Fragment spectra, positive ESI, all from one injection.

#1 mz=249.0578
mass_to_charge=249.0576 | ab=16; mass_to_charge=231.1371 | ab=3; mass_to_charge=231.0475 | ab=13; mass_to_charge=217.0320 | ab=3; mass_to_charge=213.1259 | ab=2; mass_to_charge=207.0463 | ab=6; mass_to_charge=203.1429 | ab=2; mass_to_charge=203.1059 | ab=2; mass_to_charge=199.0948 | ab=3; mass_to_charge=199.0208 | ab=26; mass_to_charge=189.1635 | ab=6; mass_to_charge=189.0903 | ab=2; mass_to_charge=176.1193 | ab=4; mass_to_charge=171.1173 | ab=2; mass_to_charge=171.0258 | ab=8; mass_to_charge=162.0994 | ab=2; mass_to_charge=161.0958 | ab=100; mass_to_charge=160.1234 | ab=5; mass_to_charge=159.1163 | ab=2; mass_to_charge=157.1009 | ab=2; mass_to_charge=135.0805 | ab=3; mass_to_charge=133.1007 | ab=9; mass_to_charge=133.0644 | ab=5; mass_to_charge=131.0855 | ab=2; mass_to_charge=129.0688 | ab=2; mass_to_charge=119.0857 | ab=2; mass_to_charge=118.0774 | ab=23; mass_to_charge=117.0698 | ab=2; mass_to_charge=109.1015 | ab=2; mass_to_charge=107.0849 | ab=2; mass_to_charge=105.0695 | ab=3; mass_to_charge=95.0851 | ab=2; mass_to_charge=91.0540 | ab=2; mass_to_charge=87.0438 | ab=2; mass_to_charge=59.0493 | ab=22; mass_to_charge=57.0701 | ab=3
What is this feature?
Mass differences fit H2O to 231.0475. Ranked ion formulas (unconfirmed): C13H13O3S+ 0.85. Under C13H13O3S+: main product ions: 231.0475 C13H11O2S+, 207.0463 C11H11O2S+, 199.0208 C12H7OS+, 171.0258 C11H7S+, 161.0958 C11H13O+, 133.1007 C10H13+, 133.0644 C9H9O+, 59.0493 C3H7O+. RT 10.2 min.

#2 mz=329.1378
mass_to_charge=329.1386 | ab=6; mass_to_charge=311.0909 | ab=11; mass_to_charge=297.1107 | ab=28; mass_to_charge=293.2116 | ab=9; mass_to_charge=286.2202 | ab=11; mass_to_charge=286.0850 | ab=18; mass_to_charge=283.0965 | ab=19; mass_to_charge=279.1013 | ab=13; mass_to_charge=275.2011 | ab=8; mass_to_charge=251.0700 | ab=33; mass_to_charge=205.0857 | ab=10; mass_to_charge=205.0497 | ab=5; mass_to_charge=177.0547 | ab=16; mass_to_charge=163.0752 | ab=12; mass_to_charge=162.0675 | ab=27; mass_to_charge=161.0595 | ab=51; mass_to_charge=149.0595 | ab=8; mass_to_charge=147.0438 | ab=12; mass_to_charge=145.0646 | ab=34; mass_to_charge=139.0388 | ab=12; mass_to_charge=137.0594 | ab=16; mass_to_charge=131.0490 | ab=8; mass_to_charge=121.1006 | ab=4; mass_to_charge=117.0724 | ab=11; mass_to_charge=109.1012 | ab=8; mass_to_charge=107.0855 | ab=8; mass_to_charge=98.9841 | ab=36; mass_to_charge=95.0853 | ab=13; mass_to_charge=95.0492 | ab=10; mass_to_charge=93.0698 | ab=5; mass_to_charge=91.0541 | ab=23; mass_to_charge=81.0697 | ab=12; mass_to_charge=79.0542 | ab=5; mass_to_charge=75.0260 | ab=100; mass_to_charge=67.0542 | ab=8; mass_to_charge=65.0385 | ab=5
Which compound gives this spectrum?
Tentative composition C19H21O5+. Estimated probability 0.63. RT 10.1 min.
Peaks: 65.0385: C5H5+; 67.0542: C5H7+; 79.0542: C6H7+; 81.0697: C6H9+; 91.0541: C7H7+; 93.0698: C7H9+; 95.0492: C6H7O+; 95.0853: C7H11+; 107.0855: C8H11+; 109.1012: C8H13+; 121.1006: C9H13+; 131.0490: C9H7O+; 137.0594: C8H9O2+; 139.0388: C7H7O3+; 145.0646: C10H9O+; 147.0438: C9H7O2+; 149.0595: C9H9O2+; 161.0595: C10H9O2+; 162.0675: C10H10O2+•; 163.0752: C10H11O2+; 177.0547: C10H9O3+; 205.0497: C11H9O4+; 205.0857: C12H13O3+; 251.0700: C16H11O3+ (C3H10O2 lost); 279.1013: C18H15O3+ (CH6O2 lost); 283.0965: C17H15O4+ (C2H6O lost); 286.0850: C16H14O5+•; 297.1107: C18H17O4+ (CH4O lost); 329.1386: precursor

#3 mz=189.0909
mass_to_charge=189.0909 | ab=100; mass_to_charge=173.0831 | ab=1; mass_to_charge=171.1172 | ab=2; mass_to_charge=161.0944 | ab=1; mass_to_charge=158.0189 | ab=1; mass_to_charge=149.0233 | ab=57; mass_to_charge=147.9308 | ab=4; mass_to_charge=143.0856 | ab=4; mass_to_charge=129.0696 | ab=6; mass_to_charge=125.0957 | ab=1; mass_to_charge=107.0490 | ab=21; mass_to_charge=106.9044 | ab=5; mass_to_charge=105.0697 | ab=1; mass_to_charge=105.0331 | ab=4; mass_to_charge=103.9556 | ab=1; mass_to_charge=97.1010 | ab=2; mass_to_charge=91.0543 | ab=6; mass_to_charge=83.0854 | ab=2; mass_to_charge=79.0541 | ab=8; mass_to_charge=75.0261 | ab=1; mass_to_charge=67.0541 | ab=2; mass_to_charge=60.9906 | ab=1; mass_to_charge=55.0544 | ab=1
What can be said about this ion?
C12H13O2+; most likely C12H12O2 as [M+H]+. No structure assigned. RT 10.1 min.

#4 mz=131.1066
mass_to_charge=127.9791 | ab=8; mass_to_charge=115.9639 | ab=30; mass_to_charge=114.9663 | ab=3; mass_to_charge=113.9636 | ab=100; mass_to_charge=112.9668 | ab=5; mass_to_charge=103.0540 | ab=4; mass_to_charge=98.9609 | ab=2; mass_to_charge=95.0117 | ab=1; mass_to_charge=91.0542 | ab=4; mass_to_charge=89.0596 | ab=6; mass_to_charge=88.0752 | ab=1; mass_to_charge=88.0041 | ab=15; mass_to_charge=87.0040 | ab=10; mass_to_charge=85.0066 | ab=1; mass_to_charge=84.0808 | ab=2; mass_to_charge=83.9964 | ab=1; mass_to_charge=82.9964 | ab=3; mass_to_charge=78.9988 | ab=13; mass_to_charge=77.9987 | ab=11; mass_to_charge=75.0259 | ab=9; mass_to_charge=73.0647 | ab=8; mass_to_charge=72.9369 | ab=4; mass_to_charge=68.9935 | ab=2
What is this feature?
Composition C7H15O2+; not identified further. This ion alone may not settle the call. Some main peaks are unassigned, so the spectrum may be mixed. RT 10.1 min.

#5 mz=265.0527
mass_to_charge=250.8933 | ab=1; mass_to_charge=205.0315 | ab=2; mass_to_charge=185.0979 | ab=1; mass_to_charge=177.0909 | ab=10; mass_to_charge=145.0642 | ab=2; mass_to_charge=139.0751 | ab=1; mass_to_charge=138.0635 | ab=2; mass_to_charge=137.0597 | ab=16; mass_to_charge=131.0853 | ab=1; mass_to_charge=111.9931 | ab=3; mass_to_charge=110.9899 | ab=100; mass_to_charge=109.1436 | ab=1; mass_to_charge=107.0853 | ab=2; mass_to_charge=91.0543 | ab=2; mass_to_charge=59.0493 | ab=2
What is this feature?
Ranked ion formulas (unconfirmed): C13H13O4S+ 0.87. Under C13H13O4S+: fragment formulas: 177.0909 C11H13O2+, 137.0597 C8H9O2+, 110.9899 C5H3OS+. RT 10.0 min.

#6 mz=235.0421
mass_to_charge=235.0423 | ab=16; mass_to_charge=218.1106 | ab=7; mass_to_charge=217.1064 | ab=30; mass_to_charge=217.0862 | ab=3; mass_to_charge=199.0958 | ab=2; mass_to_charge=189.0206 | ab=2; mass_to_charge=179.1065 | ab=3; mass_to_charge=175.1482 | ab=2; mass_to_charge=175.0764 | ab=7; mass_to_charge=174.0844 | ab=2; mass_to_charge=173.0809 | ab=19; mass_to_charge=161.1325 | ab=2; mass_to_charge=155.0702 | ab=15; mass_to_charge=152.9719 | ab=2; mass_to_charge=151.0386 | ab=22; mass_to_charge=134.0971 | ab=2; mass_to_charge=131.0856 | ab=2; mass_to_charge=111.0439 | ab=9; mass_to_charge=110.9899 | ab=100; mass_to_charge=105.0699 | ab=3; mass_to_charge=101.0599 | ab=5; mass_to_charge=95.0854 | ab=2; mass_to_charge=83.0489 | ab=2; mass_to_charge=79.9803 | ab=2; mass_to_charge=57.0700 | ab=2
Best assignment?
Tentative composition C12H11O3S+. Estimated probability 0.51. RT 10.1 min.
Peaks: 110.9899: C5H3OS+; 111.0439: C6H7O2+; 151.0386: C8H7O3+ (C4H4S lost); 235.0423: precursor

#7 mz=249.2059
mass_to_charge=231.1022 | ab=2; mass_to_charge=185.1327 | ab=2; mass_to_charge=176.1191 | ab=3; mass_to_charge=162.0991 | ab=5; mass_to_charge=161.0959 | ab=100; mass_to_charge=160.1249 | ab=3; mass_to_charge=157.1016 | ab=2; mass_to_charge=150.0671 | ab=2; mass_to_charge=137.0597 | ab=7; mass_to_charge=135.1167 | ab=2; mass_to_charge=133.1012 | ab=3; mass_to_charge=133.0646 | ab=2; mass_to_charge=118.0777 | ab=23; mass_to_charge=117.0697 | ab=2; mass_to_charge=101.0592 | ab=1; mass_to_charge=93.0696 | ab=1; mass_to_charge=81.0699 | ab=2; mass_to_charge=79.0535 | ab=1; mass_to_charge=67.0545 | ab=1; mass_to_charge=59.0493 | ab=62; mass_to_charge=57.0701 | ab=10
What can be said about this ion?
By mass alone: 59.0493 C3H7O+, 57.0701 C4H9+. RT 10.1 min.

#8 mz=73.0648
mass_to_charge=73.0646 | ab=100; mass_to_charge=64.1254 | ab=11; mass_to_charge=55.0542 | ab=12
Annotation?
Composition C4H9O+; not identified further. Possibly formed in the source. Estimated probability 0.98. RT 10.1 min.
Peaks: 55.0542: C4H7+ (H2O lost); 73.0646: precursor

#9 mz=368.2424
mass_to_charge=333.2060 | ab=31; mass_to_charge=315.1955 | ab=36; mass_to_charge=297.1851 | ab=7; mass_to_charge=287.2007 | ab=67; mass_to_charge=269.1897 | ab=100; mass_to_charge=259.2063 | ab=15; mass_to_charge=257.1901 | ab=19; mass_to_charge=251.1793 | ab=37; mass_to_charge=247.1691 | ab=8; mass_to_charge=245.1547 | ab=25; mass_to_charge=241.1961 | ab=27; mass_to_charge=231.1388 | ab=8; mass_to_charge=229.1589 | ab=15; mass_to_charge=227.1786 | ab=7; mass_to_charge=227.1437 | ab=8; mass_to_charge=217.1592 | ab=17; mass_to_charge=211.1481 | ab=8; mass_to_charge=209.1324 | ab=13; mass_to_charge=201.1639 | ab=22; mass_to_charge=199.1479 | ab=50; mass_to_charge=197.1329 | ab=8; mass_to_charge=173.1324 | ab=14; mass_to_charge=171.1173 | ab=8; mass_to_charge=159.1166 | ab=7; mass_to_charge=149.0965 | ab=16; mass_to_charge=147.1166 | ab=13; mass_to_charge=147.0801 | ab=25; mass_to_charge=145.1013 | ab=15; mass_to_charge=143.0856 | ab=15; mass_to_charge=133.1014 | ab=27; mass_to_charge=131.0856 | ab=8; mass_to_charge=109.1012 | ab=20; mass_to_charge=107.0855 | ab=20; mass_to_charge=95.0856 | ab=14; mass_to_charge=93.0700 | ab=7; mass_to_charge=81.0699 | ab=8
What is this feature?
C20H34NO5+; most likely C20H30O5 as [M+NH4]+. No structure assigned. Estimated probability 0.79. RT 10.1 min.
Peaks: 81.0699: C6H9+; 93.0700: C7H9+; 95.0856: C7H11+; 107.0855: C8H11+; 109.1012: C8H13+; 131.0856: C10H11+; 133.1014: C10H13+; 143.0856: C11H11+; 145.1013: C11H13+; 147.0801: C10H11O+; 147.1166: C11H15+; 149.0965: C10H13O+; 159.1166: C12H15+; 171.1173: C13H15+; 173.1324: C13H17+; 197.1329: C15H17+; 199.1479: C15H19+; 201.1639: C15H21+; 217.1592: C15H21O+; 227.1786: C17H23+; 241.1961: C18H25+; 247.1691: C16H23O2+; 251.1793: C19H23+; 257.1901: C18H25O+; 259.2063: C18H27O+; 269.1897: C19H25O+ (CH9NO4 lost); 287.2007: C19H27O2+ (CH7NO3 lost); 297.1851: C20H25O2+ (H9NO3 lost); 315.1955: C20H27O3+ (2 H2O + NH3 lost); 333.2060: C20H29O4+ (H2O + NH3 lost)

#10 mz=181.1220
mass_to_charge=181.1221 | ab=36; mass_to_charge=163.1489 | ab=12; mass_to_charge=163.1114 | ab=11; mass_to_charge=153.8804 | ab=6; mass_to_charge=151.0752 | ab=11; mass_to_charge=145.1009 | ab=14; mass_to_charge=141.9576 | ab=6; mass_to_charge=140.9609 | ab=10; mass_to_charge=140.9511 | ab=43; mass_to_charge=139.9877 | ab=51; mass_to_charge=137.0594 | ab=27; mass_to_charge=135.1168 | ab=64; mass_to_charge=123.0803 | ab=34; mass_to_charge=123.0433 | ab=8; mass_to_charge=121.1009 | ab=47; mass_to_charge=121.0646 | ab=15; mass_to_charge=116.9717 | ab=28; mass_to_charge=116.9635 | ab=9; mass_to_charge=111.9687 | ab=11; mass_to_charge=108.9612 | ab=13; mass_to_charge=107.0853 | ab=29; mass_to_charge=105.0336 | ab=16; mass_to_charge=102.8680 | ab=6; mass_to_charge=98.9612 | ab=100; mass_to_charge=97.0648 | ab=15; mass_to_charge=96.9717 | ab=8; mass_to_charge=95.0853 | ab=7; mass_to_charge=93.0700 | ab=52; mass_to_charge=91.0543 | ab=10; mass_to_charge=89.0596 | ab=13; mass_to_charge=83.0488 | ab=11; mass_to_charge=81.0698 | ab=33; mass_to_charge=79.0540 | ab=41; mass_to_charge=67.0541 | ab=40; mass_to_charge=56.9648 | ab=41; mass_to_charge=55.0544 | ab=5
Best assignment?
C11H17O2+; most likely C11H16O2 as [M+H]+. No structure assigned. Estimated probability 0.93. RT 10.1 min.
Peaks: 55.0544: C4H7+; 67.0541: C5H7+; 79.0540: C6H7+; 81.0698: C6H9+; 83.0488: C5H7O+ (C6H10O lost); 91.0543: C7H7+ (C4H10O2 lost); 93.0700: C7H9+ (C4H8O2 lost); 95.0853: C7H11+ (C4H6O2 lost); 97.0648: C6H9O+ (C5H8O lost); 107.0853: C8H11+ (C3H6O2 lost); 121.0646: C8H9O+ (C3H8O lost); 121.1009: C9H13+ (C2H4O2 lost); 123.0433: C7H7O2+ (C4H10 lost); 123.0803: C8H11O+ (C3H6O lost); 135.1168: C10H15+ (CH2O2 lost); 137.0594: C8H9O2+ (C3H8 lost); 145.1009: C11H13+ (2 H2O lost); 151.0752: C9H11O2+ (C2H6 lost); 163.1114: C11H15O+ (H2O lost); 181.1221: precursor
Possible structures for C11H16O2 [M+H]+ (probability): Dihydroactinidiolide, CC1(C)CCCC2(C)OC(=O)C=C12, p=0.14; something else, p=0.86

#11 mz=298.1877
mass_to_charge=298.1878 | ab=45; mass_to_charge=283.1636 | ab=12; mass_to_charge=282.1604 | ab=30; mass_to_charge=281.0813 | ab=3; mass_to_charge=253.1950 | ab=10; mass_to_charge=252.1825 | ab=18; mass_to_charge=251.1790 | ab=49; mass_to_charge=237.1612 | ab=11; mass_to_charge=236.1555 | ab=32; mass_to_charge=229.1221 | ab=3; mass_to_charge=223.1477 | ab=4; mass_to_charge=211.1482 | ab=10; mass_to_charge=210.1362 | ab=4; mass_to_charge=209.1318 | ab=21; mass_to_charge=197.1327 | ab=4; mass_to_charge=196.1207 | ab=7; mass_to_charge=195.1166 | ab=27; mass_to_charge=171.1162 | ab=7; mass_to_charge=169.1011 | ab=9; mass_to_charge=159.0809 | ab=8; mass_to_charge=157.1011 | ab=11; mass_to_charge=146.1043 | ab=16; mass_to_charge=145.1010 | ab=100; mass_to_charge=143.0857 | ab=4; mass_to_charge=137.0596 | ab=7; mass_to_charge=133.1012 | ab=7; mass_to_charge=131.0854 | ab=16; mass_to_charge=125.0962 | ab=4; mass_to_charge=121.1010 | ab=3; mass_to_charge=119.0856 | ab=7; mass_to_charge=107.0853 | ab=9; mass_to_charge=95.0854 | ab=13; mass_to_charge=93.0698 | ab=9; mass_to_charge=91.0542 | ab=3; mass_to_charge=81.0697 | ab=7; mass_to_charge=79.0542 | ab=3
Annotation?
Composition C20H25O2+; not identified further. The selected precursor is its M+1 isotope peak. Estimated probability 0.92. RT 10.0 min.

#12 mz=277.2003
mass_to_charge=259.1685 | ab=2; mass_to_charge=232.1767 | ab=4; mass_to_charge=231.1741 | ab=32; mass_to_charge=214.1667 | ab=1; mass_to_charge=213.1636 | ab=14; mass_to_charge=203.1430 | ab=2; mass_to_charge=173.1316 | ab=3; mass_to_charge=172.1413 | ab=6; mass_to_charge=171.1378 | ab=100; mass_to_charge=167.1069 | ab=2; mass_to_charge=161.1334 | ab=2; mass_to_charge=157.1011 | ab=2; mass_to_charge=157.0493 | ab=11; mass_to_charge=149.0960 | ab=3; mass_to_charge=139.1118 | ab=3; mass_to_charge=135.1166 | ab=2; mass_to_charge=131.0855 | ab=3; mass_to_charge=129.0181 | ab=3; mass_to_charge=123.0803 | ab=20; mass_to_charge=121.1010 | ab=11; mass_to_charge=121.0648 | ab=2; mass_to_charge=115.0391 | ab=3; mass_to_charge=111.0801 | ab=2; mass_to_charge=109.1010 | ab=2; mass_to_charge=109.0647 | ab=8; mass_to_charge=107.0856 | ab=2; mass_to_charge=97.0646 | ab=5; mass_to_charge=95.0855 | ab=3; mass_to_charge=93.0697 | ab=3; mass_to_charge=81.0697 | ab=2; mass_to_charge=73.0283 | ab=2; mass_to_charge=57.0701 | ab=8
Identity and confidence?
C14H29O5+; most likely C14H28O5 as [M+H]+. No structure assigned. Likely class: Fatty Acyls. This scan alone may not settle the call. Estimated probability 0.86. RT 10.2 min.
Peaks: 57.0701: C4H9+; 97.0646: C6H9O+; 109.0647: C7H9O+; 121.1010: C9H13+; 123.0803: C8H11O+; 171.1378: C10H19O2+
Possible structures for C14H28O5 [M+H]+ (probability): 2-[2-(2-hydroxyethoxy)ethoxy]ethyl octanoate, CCCCCCCC(=O)OCCOCCOCCO, p=0.38; something else, p=0.62

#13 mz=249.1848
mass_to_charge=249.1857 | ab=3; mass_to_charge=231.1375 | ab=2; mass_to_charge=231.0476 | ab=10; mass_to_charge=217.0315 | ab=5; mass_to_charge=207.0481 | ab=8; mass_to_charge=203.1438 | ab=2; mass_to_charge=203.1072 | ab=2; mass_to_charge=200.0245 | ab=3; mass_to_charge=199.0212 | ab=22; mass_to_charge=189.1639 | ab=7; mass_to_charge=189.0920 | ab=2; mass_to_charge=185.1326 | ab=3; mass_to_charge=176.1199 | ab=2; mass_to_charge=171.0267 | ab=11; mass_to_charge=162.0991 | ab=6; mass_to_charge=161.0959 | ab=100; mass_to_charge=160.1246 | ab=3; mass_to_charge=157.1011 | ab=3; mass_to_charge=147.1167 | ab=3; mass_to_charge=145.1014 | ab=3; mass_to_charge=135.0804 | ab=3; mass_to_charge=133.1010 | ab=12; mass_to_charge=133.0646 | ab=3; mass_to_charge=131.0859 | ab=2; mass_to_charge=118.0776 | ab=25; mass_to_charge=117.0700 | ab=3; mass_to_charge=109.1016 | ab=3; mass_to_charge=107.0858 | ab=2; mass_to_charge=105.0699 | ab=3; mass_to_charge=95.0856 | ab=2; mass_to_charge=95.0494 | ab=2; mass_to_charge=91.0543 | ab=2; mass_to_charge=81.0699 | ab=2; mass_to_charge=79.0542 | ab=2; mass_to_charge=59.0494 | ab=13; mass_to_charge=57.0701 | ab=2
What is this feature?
C16H25O2+; most likely C16H24O2 as [M+H]+. No structure assigned. Estimated probability 0.85. RT 10.2 min.
Peaks: 59.0494: C3H7O+; 118.0776: C9H10+•; 133.1010: C10H13+; 161.0959: C11H13O+ (C5H12O lost); 189.1639: C14H21+ (C2H4O2 lost); 249.1857: precursor

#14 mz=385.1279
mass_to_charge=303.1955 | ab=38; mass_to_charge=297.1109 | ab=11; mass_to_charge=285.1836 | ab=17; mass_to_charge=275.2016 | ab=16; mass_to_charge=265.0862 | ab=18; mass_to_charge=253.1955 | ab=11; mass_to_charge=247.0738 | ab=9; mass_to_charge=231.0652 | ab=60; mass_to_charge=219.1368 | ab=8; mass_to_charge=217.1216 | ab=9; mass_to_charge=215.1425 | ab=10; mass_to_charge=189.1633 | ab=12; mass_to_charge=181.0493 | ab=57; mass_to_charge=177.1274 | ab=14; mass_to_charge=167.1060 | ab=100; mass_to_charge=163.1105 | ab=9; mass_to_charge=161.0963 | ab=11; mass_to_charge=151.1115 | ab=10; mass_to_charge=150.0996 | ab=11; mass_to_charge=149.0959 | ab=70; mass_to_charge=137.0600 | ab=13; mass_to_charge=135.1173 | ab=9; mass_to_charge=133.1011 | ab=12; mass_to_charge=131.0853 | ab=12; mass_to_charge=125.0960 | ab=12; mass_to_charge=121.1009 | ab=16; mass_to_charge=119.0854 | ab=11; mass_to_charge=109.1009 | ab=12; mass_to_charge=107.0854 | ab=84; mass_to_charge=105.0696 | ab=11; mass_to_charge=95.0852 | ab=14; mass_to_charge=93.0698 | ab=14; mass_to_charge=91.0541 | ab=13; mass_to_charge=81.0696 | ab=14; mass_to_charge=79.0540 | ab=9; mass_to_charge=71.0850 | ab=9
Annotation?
Tentative composition C21H21O7+. Estimated probability 0.60. RT 10.2 min.
Peaks: 71.0850: C5H11+; 79.0540: C6H7+; 81.0696: C6H9+; 91.0541: C7H7+; 93.0698: C7H9+; 95.0852: C7H11+; 105.0696: C8H9+; 107.0854: C8H11+; 109.1009: C8H13+; 119.0854: C9H11+; 121.1009: C9H13+; 125.0960: C8H13O+; 131.0853: C10H11+; 133.1011: C10H13+; 135.1173: C10H15+; 137.0600: C8H9O2+; 149.0959: C10H13O+; 151.1115: C10H15O+; 161.0963: C11H13O+; 167.1060: C10H15O2+; 181.0493: C9H9O4+; 217.1216: C14H17O2+; 231.0652: C13H11O4+; 247.0738: C17H11O2+; 265.0862: C17H13O3+; 297.1109: C18H17O4+ (C3H4O3 lost)

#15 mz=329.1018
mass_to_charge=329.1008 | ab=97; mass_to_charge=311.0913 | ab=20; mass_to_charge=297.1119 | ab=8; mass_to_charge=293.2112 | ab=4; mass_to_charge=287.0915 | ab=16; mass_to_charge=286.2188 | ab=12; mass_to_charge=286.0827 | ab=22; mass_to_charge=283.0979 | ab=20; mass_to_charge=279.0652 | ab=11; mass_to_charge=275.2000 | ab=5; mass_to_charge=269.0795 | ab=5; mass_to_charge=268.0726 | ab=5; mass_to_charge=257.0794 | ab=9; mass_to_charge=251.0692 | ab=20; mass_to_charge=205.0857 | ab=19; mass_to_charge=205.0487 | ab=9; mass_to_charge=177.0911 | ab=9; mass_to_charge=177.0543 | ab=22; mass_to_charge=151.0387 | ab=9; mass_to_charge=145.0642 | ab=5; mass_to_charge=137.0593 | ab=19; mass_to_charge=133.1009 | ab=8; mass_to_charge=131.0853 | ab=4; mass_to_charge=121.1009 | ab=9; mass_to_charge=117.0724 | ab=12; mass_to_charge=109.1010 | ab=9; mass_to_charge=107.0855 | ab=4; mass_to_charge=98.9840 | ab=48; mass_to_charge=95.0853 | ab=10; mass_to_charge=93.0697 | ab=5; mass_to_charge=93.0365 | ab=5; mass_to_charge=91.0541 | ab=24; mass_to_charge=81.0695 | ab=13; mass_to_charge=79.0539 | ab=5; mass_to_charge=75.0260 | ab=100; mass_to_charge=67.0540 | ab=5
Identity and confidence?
Composition C18H17O6+; not identified further. Estimated probability 0.96. RT 10.0 min.
Peaks: 67.0540: C5H7+; 79.0539: C6H7+; 81.0695: C6H9+; 91.0541: C7H7+; 93.0697: C7H9+; 95.0853: C7H11+; 107.0855: C8H11+; 131.0853: C10H11+; 133.1009: C10H13+; 137.0593: C8H9O2+; 145.0642: C10H9O+; 151.0387: C8H7O3+; 177.0543: C10H9O3+; 177.0911: C11H13O2+; 205.0487: C11H9O4+; 205.0857: C12H13O3+; 251.0692: C16H11O3+ (C2H6O3 lost); 257.0794: C15H13O4+ (C3H4O2 lost); 269.0795: C16H13O4+ (C2H4O2 lost); 279.0652: C17H11O4+ (CH6O2 lost); 283.0979: C17H15O4+ (CH2O2 lost); 286.0827: C16H14O5+•; 287.0915: C16H15O5+ (C2H2O lost); 311.0913: C18H15O5+ (H2O lost); 329.1008: precursor

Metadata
Organisms in the study include: Aspergillaceae sp., Meruliaceae sp.
Instrument: Q Exactive Plus
Preparation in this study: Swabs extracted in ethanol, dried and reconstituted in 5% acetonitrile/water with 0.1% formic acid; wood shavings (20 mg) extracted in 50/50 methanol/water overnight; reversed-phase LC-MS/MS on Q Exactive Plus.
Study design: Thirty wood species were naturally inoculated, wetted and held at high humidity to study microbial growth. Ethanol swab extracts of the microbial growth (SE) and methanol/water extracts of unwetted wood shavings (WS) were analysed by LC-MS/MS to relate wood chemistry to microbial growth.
Material: unwetted wood shavings
Extract: 50/50 methanol/water
Study: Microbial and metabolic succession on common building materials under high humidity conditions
Tags: metabolomics, built environment, wood
